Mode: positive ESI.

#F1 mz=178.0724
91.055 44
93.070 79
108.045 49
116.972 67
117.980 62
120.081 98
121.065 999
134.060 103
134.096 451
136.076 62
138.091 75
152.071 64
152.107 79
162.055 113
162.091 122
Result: Ion formula C7H8N5O+; adduct and structure open. A better scan would help confirm this. Some main peaks are unassigned, so the spectrum may be mixed. RT 4.7 min.

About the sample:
Organism or sample type: Streptomyces scabies
Instrument: Q Exactive
Extract: methanol
Medium: YMS
Genotype: wild type
Dataset: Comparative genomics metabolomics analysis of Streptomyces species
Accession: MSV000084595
